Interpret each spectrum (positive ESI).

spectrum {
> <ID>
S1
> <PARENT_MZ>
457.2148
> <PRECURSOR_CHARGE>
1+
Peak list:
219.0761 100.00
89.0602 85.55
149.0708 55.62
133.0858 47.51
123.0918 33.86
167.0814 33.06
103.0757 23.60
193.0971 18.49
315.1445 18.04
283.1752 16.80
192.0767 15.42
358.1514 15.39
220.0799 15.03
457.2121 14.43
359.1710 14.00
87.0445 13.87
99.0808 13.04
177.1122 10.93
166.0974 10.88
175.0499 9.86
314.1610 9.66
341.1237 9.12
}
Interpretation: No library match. No confident formula. Fragments with one fitting formula: 123.0918 C7H11N2+, 89.0602 C4H9O2+, 87.0445 C4H7O2+. Possible markers: 89.0602 (polyethylene glycol unit). RT 3.5 min.

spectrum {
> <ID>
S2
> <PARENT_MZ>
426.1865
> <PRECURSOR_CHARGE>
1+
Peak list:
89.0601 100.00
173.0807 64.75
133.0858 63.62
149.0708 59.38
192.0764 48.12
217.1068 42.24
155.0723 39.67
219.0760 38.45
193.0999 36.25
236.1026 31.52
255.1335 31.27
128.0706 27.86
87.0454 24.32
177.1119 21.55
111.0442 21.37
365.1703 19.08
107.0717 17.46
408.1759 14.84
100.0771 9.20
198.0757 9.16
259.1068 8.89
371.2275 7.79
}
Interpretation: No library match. Formula candidates: C19H28N3O8+ (score 0.45, explains 100%). Neutral losses: H2O to 408.1759. Fragments with one fitting formula: 100.0771 C5H10NO+, 89.0601 C4H9O2+, 87.0454 C4H7O2+. Possible markers: 89.0601 (polyethylene glycol unit). RT 3.1 min.

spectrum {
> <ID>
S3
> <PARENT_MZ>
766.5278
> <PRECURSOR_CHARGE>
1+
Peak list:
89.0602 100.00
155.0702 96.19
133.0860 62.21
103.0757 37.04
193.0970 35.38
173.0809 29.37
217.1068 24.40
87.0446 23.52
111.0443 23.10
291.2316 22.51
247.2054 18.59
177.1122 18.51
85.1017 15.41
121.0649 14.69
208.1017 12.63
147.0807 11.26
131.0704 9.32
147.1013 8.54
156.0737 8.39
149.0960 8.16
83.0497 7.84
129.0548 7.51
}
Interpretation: Tentatively CCCCCCCCCc1ccc(OCCOCCOCCOCCOCCOCCOCCOCCOCCOCCOCCOCCO)cc1 or a related isomer (C39H72O13, [M+NH4]+). (p = 0.51). RT 6.8 min.
Structure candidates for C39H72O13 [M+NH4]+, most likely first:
  CCCCCCCCCc1ccc(OCCOCCOCCOCCOCCOCCOCCOCCOCCOCCOCCOCCO)cc1: 0.23
  CCCCCCC(C)(C)c1ccc(OCCOCCOCCOCCOCCOCCOCCOCCOCCOCCOCCOCCO)cc1: 0.03
  not listed: 0.74
Assigned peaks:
  83.0497 = C5H7O+
  85.1017 = C6H13+
  87.0446 = C4H7O2+
  89.0602 = C4H9O2+
  103.0757 = C5H11O2+
  111.0443 = C6H7O2+
  121.0649 = C8H9O+
  129.0548 = C6H9O3+
  131.0704 = C6H11O3+
  147.0807 = C10H11O+
  147.1013 = C7H15O3+
  149.0960 = C10H13O+
  173.0809 = C8H13O4+
  177.1122 = C8H17O4+
  217.1068 = C10H17O5+
  247.2054 = C17H27O+
  291.2316 = C19H31O2+

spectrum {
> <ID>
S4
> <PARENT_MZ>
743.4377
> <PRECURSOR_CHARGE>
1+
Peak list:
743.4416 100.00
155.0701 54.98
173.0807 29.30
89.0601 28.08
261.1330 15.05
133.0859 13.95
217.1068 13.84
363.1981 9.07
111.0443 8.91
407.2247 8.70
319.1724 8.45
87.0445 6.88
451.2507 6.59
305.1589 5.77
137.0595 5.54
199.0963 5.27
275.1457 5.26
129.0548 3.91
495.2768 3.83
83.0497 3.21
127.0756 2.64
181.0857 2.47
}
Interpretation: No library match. Formula candidates: C42H63O11+ (score 0.16, explains 100%). Fragments with one fitting formula: 89.0601 C4H9O2+, 87.0445 C4H7O2+. Possible markers: 89.0601 (polyethylene glycol unit). RT 3.8 min.

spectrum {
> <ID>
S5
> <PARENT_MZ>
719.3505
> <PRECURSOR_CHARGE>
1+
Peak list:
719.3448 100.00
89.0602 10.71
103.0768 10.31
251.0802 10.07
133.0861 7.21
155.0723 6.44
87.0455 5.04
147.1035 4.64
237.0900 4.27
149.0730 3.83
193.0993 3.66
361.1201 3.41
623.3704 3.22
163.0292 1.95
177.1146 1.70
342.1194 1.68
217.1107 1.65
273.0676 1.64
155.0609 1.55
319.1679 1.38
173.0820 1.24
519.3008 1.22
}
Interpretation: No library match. No confident formula. Fragments with one fitting formula: 103.0768 C5H11O2+, 89.0602 C4H9O2+, 87.0455 C4H7O2+. Possible markers: 89.0602 (polyethylene glycol unit). RT 4.7 min.

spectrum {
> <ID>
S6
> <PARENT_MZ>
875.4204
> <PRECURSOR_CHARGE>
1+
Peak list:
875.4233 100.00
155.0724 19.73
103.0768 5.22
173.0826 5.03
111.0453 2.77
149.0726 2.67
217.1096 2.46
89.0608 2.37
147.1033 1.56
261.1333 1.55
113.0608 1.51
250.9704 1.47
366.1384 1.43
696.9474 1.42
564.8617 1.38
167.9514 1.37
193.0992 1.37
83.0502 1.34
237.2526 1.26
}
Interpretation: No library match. No confident formula. Fragments with one fitting formula: 113.0608 C6H9O2+, 111.0453 C6H7O2+, 103.0768 C5H11O2+, 89.0608 C4H9O2+, 83.0502 C5H7O+. RT 5.4 min.

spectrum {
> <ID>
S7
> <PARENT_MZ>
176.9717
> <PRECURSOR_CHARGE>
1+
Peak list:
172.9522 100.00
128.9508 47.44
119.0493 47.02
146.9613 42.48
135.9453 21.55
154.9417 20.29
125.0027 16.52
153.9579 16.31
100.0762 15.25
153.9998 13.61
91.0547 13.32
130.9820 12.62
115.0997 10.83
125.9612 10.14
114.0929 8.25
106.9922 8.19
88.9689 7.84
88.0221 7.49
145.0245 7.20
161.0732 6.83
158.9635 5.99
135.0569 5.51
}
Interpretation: Reads as iron adduct ion (FeC3H7NO4+). (p = 0.94). RT 0.8 min.

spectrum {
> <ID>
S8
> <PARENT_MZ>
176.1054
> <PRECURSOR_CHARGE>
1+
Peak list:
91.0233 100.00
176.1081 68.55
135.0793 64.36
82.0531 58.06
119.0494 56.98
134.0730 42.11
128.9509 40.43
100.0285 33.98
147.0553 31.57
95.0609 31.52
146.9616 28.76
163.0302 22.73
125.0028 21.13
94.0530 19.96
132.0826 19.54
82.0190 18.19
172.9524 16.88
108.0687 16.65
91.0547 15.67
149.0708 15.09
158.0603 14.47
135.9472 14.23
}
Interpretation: Tentative composition C11H14NO+. The call may need more than this one scan. Some main peaks are unassigned, so the spectrum may be mixed. RT 2.9 min.

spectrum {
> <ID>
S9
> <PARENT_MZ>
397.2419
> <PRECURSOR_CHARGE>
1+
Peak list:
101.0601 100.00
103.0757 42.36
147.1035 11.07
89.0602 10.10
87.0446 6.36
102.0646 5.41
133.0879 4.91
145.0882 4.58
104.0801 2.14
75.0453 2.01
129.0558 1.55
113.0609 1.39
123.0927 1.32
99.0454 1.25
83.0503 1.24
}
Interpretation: Ion C18H37O9+, likely [M+H]+ of C18H36O9; structure open. (p = 0.88). RT 2.6 min.
Structure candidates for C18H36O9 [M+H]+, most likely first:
  COCCOCCOCCOCCOCCOCCOCCOCCC=O: 0.12
  CCOC(=O)CCOCCOCCOCCOCCOCCOCCOC: 0.04
  CCC(=O)OCCOCCOCCOCCOCCOCCOCCOC: 0.03
  not listed: 0.81
Assigned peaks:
  87.0446 = C4H7O2+
  89.0602 = C4H9O2+
  101.0601 = C5H9O2+
  103.0757 = C5H11O2+

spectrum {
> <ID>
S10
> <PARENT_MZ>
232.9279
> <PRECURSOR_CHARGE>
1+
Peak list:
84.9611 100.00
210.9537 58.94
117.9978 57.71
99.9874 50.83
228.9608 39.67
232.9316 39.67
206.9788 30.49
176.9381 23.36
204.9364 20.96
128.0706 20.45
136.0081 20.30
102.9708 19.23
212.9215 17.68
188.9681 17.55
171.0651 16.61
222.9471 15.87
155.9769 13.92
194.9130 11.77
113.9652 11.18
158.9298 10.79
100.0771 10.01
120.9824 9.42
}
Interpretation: Likely inorganic or metal-containing ion. (p = 0.80). RT 11.1 min.

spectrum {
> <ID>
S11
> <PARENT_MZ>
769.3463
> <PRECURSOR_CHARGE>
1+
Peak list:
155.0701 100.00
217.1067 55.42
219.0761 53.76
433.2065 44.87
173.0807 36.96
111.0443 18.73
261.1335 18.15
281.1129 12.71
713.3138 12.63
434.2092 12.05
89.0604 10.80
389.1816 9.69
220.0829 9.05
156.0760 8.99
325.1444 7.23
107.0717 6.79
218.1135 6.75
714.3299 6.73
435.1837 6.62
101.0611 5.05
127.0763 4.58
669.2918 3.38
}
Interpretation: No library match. No confident formula. Fragments with one fitting formula: 101.0611 C5H9O2+, 89.0604 C4H9O2+. RT 4.9 min.

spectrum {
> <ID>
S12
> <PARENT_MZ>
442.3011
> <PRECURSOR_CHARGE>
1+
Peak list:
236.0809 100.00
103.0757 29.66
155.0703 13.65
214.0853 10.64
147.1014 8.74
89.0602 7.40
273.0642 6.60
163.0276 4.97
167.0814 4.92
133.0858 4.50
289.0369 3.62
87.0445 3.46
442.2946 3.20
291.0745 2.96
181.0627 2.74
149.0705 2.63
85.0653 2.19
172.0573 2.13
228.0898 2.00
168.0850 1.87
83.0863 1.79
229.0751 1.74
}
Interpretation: Ion C20H44NO9+, likely [M+NH4]+ of C20H40O9; structure open. RT 4.6 min.

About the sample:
Organism or sample type: Homo sapiens
MS platform: Q Exactive
Preparation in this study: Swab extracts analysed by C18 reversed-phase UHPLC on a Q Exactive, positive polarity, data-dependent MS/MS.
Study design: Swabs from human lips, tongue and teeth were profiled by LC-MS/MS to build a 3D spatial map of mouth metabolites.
Material: mouth swab
Method: C18 RP-UHPLC, Q Exactive, positive mode
Project: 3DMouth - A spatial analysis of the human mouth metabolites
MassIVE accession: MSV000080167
